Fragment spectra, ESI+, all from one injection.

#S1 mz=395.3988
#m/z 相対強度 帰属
395.398 1.00 precursor
84.081 0.73 C5H10N+
58.066 0.42 C3H8N+
123.117 0.35 C9H15+
81.070 0.09 C6H9+
322.308 0.05
256.263 0.04
Annotation: [M+H]+ of C25H50N2O; probably N-(2,2,6,6-tetramethylpiperidin-4-yl)hexadecanamide, CCCCCCCCCCCCCCCC(=O)NC1CC(C)(C)NC(C)(C)C1 or a near isomer. Class: Fatty Acyls. Eluted at 9.7 min.
Chance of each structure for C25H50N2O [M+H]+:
- N-(2,2,6,6-tetramethylpiperidin-4-yl)hexadecanamide, CCCCCCCCCCCCCCCC(=O)NC1CC(C)(C)NC(C)(C)C1 (71%)
- something else (29%)

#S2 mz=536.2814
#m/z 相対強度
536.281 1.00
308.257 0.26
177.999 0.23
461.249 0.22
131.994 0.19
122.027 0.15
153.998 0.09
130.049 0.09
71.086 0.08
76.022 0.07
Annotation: No confident formula. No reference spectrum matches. Eluted at 9.9 min.

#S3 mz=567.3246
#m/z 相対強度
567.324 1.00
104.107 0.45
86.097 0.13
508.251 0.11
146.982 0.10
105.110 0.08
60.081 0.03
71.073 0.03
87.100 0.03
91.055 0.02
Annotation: No confident formula. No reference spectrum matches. Eluted at 10.1 min.

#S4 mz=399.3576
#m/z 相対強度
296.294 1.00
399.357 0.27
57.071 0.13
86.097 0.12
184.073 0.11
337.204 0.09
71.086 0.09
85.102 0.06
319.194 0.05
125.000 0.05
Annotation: The ion is C23H47N2O3+. Eluted at 10.5 min.

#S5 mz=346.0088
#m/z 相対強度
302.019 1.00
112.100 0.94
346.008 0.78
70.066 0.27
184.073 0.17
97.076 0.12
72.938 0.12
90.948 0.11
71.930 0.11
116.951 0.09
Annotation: Probably not a sample metabolite as such: iron adduct ion, FeC10H14N2O8+. Eluted at 10.6 min.

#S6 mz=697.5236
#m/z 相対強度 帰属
697.523 1.00 precursor
86.097 0.21 C5H12N+
514.458 0.16
146.981 0.13
184.073 0.05
71.073 0.03
67.055 0.02 C5H7+
280.261 0.02 C16H35NNaO+
55.055 0.02 C4H7+
638.446 0.02
Annotation: Probably SM 32:1;O2, C37H75N2O6P, as [M+Na]+. Eluted at 10.6 min.

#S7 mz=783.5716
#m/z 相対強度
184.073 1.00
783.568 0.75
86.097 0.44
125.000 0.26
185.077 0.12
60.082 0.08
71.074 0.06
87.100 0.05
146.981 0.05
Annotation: No confident formula. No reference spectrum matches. Eluted at 10.7 min.

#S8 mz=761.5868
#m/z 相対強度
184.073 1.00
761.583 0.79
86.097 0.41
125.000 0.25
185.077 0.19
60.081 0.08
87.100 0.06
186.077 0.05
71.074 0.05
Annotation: Best ion formula, uncertain: C42H83NO8P+. What was isolated is the M+1 isotope of that ion. Eluted at 10.8 min.

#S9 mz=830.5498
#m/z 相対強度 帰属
518.321 1.00
104.107 0.59 C5H14NO+
459.247 0.35
86.097 0.26 C5H12N+
830.558 0.24 precursor
146.982 0.18 C2H5NaO4P+
184.073 0.14
313.273 0.06
60.081 0.05 C3H10N+
Annotation: [M+Na]+ of C42H82NO11P; a weak lead is CCCCCCCCCCCCCCCC(=O)OCC(COP(=O)([O-])OCC[N+](C)(C)C)OC(=O)CCCCCCCC1OOC(CCCCCCCC)O1 or something close to it. Eluted at 11.0 min.
Chance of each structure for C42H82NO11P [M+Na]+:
- CCCCCCCCCCCCCCCC(=O)OCC(COP(=O)([O-])OCC[N+](C)(C)C)OC(=O)CCCCCCCC1OOC(CCCCCCCC)O1 (38%)
- something else (62%)

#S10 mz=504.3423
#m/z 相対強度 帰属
504.343 1.00 precursor
86.097 0.42 C5H12N+
104.107 0.18 C5H14NO+
445.269 0.14 C21H43NaO6P+ loss of C3H9N
163.015 0.11
125.000 0.10
71.074 0.09
184.073 0.03
69.071 0.03 C5H9+
55.055 0.03 C4H7+
Annotation: Tentatively the lipid LPC O-16:0 (C24H52NO6P, [M+Na]+). This ion alone may not settle the call. Eluted at 11.2 min.

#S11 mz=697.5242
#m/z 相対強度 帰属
697.524 1.00 precursor
86.097 0.24 C5H12N+
514.458 0.17
146.981 0.16 C2H5NaO4P+
184.073 0.05
71.074 0.05
638.456 0.02 C34H66NNaO6P+ loss of C3H9N
474.469 0.02 C32H60NO+
95.086 0.02 C7H11+
280.263 0.02 C18H34NO+
Annotation: C37H75N2NaO6P+; most likely C37H75N2O6P as [M+Na]+. No structure assigned. Eluted at 11.6 min.

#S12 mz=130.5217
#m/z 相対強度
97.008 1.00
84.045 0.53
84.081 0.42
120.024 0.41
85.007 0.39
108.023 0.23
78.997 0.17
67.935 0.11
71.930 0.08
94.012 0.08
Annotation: No confident formula. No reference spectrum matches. Eluted at 11.9 min.

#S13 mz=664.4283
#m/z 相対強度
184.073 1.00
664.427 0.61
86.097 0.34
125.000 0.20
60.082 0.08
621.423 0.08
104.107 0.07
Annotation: No confident formula. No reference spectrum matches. Eluted at 12.0 min.

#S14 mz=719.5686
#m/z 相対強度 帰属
184.073 1.00 C5H15NO4P+
719.569 0.61 precursor
86.097 0.35 C5H12N+
125.000 0.22 C2H6O4P+
60.081 0.08 C3H10N+
104.107 0.04 C5H14NO+
Annotation: C39H80N2O7P+; most likely C39H79N2O7P as [M+H]+. No structure assigned. Eluted at 12.4 min.

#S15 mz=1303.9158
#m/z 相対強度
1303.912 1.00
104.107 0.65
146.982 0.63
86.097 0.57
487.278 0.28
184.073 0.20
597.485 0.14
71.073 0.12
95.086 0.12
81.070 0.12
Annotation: No confident formula. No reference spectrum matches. Eluted at 12.6 min.

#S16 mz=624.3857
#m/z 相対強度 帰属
184.073 1.00 C5H15NO4P+
624.385 0.72 precursor
86.097 0.41 C5H12N+
125.000 0.24 C2H6O4P+
60.081 0.09 C3H10N+
Annotation: Tentatively the lipid PC 22:1;O2 (C30H58NO10P, [M+H]+). Eluted at 13.0 min.

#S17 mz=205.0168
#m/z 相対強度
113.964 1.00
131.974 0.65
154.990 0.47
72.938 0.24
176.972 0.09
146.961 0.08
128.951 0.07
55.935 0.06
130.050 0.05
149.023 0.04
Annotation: Reads as inorganic or metal-containing ion. Eluted at 13.1 min.

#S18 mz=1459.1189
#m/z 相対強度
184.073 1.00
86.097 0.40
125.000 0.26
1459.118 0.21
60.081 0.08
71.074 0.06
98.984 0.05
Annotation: No confident formula. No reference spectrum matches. Eluted at 13.4 min.

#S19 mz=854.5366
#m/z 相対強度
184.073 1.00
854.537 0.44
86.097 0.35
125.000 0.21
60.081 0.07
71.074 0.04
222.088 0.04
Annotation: No confident formula. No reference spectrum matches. Eluted at 13.6 min.

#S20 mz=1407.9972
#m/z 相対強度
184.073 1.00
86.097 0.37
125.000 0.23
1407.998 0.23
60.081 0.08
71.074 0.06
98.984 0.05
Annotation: No confident formula. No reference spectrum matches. Eluted at 13.7 min.

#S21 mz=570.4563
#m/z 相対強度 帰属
570.456 1.00 precursor
89.060 0.48 C4H9O2+
57.071 0.20 C4H9+
71.086 0.13 C5H11+
553.430 0.13
133.086 0.10 C6H13O3+
85.102 0.09 C6H13+
73.065 0.03 C4H9O+
87.044 0.03 C4H7O2+
177.112 0.02 C8H17O4+
Annotation: [M+NH4]+ of C29H60O9; a weak lead is CCCCCCCCCCCCCOCCOCCOCCOCCOCCOCCOCCOCCO or something close to it. Class: Organooxygen compounds. Eluted at 13.8 min.
Chance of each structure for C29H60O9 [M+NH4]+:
- CCCCCCCCCCCCCOCCOCCOCCOCCOCCOCCOCCOCCO (41%)
- CC(C)CCCCCCCCCCOCCOCCOCCOCCOCCOCCOCCOCCO (10%)
- something else (49%)

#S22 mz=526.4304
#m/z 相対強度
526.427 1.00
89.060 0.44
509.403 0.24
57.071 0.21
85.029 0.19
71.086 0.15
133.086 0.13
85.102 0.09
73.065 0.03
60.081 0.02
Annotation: No confident formula. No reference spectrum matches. Eluted at 13.8 min.

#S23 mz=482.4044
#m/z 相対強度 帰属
482.404 1.00 precursor
89.060 0.68
465.378 0.57
57.071 0.24 C4H9+
71.086 0.21 C5H11+
133.086 0.16
85.102 0.11 C6H13+
283.175 0.05 C12H27O7+ loss of C13H29N
73.065 0.03 C4H9O+
177.111 0.03
Annotation: C25H56NO7+; most likely C25H52O7 as [M+NH4]+. No structure assigned. This scan alone may not settle the call. Eluted at 13.9 min.
Chance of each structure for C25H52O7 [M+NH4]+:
- CCCCCCCCCCOCC(C)OCC(C)OCC(C)OCCOCCOCCO (in silico) (17%)
- CCCCCCCCCCCCCOCCOCCOCCOCCOCCOCCO (3%)
- something else (80%)

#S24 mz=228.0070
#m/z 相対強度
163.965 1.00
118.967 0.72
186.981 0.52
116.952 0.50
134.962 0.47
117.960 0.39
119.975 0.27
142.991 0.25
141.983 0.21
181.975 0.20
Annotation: Reads as inorganic or metal-containing ion. Eluted at 13.9 min.

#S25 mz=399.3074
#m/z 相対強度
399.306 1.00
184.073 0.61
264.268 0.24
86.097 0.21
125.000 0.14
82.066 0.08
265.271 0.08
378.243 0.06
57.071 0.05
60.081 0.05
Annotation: No confident formula. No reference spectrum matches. Eluted at 14.0 min.

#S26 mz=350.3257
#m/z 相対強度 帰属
333.299 1.00
151.096 0.81 C6H15O4+ loss of C13H29N
89.060 0.76
57.071 0.42 C4H9+
71.086 0.35 C5H11+
85.102 0.20 C6H13+
133.086 0.14
184.073 0.13
59.050 0.07 C3H7O+
Annotation: The ion is C19H44NO4+. Eluted at 14.0 min.

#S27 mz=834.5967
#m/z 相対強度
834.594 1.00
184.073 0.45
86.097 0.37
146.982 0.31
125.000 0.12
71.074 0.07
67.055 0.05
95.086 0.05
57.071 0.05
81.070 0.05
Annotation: No confident formula. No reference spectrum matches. Eluted at 14.0 min.

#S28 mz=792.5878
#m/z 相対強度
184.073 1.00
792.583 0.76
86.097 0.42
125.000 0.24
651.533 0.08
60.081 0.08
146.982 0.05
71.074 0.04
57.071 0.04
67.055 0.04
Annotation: No confident formula. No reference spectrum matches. Eluted at 14.1 min.

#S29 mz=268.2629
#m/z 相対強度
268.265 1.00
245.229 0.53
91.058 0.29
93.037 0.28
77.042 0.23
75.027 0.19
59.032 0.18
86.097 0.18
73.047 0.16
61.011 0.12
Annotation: No confident formula. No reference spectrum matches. Eluted at 14.1 min.

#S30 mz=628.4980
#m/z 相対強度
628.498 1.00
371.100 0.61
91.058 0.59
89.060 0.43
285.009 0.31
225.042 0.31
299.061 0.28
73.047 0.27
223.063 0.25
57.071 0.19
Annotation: The ion is C32H70NO10+. This scan alone may not settle the call. Eluted at 14.1 min.

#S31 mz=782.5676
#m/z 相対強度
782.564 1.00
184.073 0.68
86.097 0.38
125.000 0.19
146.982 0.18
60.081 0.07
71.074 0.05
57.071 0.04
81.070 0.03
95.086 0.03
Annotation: No confident formula. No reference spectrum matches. Eluted at 14.2 min.

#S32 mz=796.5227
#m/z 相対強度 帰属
184.073 1.00
86.097 0.65 C5H12N+
796.529 0.62 precursor
125.000 0.26
146.981 0.15
71.074 0.12
60.081 0.08 C3H10N+
162.955 0.05 C2H5KO4P+
57.071 0.05 C4H9+
81.070 0.04 C6H9+
Annotation: Tentatively the lipid PC 34:2 (C42H80NO8P, [M+K]+). This ion alone may not settle the call. Eluted at 14.2 min.

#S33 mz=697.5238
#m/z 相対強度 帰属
697.524 1.00 precursor
86.097 0.19 C5H12N+
514.458 0.15
146.981 0.14 C2H5NaO4P+
71.074 0.03
474.462 0.02
638.449 0.02
55.055 0.02 C4H7+
280.263 0.01 C16H35NNaO+
67.055 0.01 C5H7+
Annotation: Probably SM 32:1;O2, C37H75N2O6P, as [M+Na]+. Eluted at 14.2 min.

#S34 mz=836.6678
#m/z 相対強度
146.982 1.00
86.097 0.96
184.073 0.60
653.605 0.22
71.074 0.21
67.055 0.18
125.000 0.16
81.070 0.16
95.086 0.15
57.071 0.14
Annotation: No confident formula. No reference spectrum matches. Eluted at 14.2 min.

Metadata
Source: Homo sapiens
Study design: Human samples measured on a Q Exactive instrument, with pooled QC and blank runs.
This injection: method: Q Exactive
Study: data grenoble-08-06-2020-blabla
